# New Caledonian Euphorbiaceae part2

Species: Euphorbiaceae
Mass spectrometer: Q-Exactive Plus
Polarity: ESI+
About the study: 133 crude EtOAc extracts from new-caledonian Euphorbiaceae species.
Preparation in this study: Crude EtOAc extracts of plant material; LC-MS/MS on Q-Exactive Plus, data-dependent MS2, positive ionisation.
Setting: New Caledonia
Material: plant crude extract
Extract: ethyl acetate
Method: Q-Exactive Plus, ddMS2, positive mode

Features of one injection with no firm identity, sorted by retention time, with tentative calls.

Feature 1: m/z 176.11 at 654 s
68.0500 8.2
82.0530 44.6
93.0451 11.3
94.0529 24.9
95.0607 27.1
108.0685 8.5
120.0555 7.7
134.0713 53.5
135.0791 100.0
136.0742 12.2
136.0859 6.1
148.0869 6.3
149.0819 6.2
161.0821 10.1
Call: Formula: undetermined. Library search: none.

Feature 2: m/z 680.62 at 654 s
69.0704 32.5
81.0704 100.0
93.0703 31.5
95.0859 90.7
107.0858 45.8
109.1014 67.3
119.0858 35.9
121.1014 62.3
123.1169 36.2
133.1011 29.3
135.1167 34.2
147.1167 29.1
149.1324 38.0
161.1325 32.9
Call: By mass alone: 161.1325 C12H17+, 149.1324 C11H17+, 147.1167 C11H15+, 135.1167 C10H15+, 133.1011 C10H13+, 123.1169 C9H15+, 119.0858 C9H11+, 109.1014 C8H13+, 107.0858 C8H11+, 95.0859 C7H11+, 93.0703 C7H9+, 81.0704 C6H9+, 69.0704 C5H9+. Formula: undetermined. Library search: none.

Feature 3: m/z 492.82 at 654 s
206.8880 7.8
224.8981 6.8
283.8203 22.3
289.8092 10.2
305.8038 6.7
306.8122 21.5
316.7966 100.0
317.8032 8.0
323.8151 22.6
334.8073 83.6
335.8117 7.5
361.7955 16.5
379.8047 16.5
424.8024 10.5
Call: Reads as inorganic or metal-containing ion.

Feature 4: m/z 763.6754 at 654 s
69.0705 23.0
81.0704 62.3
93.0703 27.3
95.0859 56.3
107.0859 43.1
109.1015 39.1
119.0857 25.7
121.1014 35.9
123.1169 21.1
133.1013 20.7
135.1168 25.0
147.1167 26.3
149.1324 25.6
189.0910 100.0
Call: By mass alone: 149.1324 C11H17+, 147.1167 C11H15+, 135.1168 C10H15+, 133.1013 C10H13+, 123.1169 C9H15+, 119.0857 C9H11+, 109.1015 C8H13+, 107.0859 C8H11+, 95.0859 C7H11+, 93.0703 C7H9+, 81.0704 C6H9+, 69.0705 C5H9+. Formula: undetermined. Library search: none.

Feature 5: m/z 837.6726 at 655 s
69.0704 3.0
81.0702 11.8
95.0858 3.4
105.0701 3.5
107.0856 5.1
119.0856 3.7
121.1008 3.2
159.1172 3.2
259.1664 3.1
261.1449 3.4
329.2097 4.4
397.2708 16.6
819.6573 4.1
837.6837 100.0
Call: By mass alone: 159.1172 C12H15+, 119.0856 C9H11+, 107.0856 C8H11+, 105.0701 C8H9+, 95.0858 C7H11+, 81.0702 C6H9+, 69.0704 C5H9+. Formula: undetermined. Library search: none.

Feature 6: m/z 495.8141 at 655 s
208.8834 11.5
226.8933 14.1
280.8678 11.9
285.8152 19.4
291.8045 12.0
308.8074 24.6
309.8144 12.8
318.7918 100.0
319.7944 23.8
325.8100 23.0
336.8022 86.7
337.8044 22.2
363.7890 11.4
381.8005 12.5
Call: Reads as inorganic or metal-containing ion.

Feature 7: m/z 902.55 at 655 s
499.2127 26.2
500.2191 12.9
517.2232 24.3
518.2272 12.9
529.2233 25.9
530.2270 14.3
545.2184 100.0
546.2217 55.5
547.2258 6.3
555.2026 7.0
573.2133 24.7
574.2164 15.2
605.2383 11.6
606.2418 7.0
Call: C55H73N4O7+; most likely C55H72N4O7 as [M+H]+. No structure assigned. The selected precursor is its M+1 isotope peak.

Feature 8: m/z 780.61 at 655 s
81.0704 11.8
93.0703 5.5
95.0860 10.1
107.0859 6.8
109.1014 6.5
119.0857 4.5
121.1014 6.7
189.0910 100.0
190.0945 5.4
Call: By mass alone: 109.1014 C8H13+, 107.0859 C8H11+, 95.0860 C7H11+, 93.0703 C7H9+, 81.0704 C6H9+. Formula: undetermined. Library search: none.
